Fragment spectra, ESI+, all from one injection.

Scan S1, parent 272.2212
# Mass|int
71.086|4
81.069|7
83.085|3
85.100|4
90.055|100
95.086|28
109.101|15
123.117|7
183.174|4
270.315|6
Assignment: Likely 2-(dodecanoylamino)propanoic acid, CCCCCCCCCCCC(=O)NC(C)C(=O)O or a close isomer (C15H29NO3, [M+H]+). Class: Carboxylic acids and derivatives. Observed at 6.4 min.
Peaks:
- 81.069 = C6H9+ loss of C9H21NO3
- 85.100 = C6H13+ loss of C9H17NO3
- 90.055 = C3H8NO2+ loss of C12H22O
- 95.086 = C7H11+ loss of C8H19NO3
- 109.101 = C8H13+ loss of C7H17NO3
- 123.117 = C9H15+ loss of C6H15NO3
Chance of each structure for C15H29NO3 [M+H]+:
- 2-(dodecanoylamino)propanoic acid, CCCCCCCCCCCC(=O)NC(C)C(=O)O 0.41
- N-Dodecanoyl-N-methylglycine, CCCCCCCCCCCC(=O)N(C)CC(=O)O 0.17
- not listed 0.42

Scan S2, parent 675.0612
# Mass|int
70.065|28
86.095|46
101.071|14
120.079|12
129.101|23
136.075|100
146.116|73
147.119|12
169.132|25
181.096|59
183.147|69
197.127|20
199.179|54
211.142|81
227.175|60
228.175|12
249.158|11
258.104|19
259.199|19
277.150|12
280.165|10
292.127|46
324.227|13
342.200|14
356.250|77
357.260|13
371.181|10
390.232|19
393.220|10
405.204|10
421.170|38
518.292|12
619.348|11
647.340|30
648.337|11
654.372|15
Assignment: Small ions: 101.071 C4H9N2O+, 86.095 C5H12N+, 70.065 C4H8N+. Possible markers: 86.095 (leucine or isoleucine immonium), 70.065 (proline immonium). No confident formula. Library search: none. Observed at 4.8 min.

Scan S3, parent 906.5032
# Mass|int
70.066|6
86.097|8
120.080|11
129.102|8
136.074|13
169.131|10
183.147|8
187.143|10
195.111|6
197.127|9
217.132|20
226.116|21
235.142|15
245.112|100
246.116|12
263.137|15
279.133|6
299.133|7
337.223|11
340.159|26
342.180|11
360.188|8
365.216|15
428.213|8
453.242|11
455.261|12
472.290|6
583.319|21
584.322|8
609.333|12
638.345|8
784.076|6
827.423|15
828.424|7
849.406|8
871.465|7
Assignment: Small ions: 86.097 C5H12N+, 70.066 C4H8N+. No confident formula. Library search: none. Observed at 4.8 min.

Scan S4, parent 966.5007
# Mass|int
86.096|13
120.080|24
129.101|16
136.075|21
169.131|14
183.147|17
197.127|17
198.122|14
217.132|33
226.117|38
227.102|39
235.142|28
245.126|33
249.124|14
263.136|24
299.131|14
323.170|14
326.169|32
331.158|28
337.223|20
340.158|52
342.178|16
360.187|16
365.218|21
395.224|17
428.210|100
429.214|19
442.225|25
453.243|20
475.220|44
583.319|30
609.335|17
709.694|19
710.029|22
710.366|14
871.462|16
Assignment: Small ions: 86.096 C5H12N+. No confident formula. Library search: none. Observed at 4.9 min.

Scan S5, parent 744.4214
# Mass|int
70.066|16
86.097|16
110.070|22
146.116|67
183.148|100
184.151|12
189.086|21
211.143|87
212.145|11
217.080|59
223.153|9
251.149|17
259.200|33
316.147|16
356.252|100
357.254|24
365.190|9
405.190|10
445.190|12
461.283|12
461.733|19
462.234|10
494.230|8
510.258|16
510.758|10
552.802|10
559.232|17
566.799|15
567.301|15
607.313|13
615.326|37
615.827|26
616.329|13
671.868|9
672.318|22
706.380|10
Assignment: Small ions: 86.097 C5H12N+, 70.066 C4H8N+. Possible markers: 86.097 (leucine or isoleucine immonium), 70.066 (proline immonium). No confident formula. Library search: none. Observed at 4.7 min.

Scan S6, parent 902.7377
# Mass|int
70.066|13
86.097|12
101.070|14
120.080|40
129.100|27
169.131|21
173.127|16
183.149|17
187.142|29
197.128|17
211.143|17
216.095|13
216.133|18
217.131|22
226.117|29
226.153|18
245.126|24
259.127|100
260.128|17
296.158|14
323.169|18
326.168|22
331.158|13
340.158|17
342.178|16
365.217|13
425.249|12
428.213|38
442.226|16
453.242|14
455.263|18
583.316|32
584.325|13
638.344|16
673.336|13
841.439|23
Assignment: Small ions: 101.070 C4H9N2O+, 86.097 C5H12N+, 70.066 C4H8N+. No confident formula. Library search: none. Observed at 4.9 min.

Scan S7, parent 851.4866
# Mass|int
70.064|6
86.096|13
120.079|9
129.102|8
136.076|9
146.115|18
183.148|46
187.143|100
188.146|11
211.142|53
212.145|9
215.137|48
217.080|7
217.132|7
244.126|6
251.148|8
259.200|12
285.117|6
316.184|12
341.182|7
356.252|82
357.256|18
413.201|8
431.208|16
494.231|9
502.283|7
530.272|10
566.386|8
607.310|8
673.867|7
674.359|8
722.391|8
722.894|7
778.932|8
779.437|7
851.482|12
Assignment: Small ions: 86.096 C5H12N+, 70.064 C4H8N+. No confident formula. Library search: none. Observed at 4.9 min.

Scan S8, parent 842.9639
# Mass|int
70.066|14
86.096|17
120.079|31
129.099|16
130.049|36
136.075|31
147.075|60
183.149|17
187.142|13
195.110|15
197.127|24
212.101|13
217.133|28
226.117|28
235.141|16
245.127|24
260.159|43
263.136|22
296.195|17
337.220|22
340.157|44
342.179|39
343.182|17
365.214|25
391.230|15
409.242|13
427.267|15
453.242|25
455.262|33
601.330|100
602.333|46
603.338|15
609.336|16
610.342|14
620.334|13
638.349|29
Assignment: Small ions: 147.075 C5H11N2O3+, 86.096 C5H12N+, 70.066 C4H8N+. Possible markers: 86.096 (leucine or isoleucine immonium). No confident formula. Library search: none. Observed at 4.8 min.

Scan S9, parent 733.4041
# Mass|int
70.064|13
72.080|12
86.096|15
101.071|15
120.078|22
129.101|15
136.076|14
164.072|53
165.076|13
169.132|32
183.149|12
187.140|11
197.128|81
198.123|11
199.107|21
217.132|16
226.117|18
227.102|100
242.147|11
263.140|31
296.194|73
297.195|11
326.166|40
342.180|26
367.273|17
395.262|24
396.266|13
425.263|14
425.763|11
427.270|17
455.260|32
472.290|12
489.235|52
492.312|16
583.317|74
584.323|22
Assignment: Small ions: 101.071 C4H9N2O+, 86.096 C5H12N+, 72.080 C4H10N+, 70.064 C4H8N+. No confident formula. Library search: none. Observed at 4.7 min.

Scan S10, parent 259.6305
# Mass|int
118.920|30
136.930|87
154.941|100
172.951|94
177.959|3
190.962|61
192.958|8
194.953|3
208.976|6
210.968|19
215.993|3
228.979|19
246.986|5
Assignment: Likely inorganic or metal-containing ion. Observed at 6.6 min.

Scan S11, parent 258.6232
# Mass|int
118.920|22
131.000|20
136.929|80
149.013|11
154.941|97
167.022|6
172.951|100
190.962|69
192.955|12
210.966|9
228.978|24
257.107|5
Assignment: Likely inorganic or metal-containing ion. Observed at 6.3 min.

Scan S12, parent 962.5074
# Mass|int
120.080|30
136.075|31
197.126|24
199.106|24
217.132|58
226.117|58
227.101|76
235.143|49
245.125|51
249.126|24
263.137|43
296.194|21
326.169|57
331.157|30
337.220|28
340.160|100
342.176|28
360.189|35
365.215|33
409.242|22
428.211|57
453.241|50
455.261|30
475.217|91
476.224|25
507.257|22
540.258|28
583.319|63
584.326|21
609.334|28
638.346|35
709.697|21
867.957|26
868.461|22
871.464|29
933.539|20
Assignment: No confident formula. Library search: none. Observed at 4.9 min.

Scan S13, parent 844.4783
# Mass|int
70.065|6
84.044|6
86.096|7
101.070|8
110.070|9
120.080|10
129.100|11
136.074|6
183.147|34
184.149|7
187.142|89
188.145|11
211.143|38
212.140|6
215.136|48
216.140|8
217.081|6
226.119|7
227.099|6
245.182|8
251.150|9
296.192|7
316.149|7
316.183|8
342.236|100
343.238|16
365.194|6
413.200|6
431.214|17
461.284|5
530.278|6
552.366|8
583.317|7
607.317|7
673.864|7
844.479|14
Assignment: Small ions: 101.070 C4H9N2O+, 86.096 C5H12N+, 70.065 C4H8N+. No confident formula. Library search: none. Observed at 4.6 min.

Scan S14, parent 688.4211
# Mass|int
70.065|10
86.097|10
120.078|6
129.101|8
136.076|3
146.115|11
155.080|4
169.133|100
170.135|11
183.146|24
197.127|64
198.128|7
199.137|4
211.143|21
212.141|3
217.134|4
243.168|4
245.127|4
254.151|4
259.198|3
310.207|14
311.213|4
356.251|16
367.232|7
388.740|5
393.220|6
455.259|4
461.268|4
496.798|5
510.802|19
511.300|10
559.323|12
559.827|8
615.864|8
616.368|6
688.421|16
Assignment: Small ions: 86.097 C5H12N+, 70.065 C4H8N+. No confident formula. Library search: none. Observed at 4.6 min.

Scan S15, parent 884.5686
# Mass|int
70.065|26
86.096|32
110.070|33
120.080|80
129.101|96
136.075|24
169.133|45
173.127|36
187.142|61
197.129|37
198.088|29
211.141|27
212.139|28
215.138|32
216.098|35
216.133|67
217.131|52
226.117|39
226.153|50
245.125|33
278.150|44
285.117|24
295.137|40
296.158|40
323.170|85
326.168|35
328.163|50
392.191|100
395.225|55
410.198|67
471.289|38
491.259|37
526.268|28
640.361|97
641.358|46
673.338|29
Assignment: Small ions: 86.096 C5H12N+, 70.065 C4H8N+. Possible markers: 86.096 (leucine or isoleucine immonium), 70.065 (proline immonium). No confident formula. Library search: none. Observed at 5.1 min.

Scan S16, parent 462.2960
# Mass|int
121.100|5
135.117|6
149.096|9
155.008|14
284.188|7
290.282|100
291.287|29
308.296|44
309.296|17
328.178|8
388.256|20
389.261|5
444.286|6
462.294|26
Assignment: Probably LPE O-18:3, C23H44NO6P, as [M+H]+. Observed at 6.4 min.
Peaks:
- 121.100 = C9H13+
- 135.117 = C10H15+
- 149.096 = C10H13O+
- 155.008 = C3H8O5P+
- 290.282 = C20H36N+ loss of C3H9O6P
- 308.296 = C20H38NO+ loss of C3H7O5P
- 388.256 = C20H39NO4P+ loss of C3H6O2
- 444.286 = C23H43NO5P+ loss of H2O
- 462.294 = precursor

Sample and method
Sample origin: Mus musculus
MS platform: impact
Method: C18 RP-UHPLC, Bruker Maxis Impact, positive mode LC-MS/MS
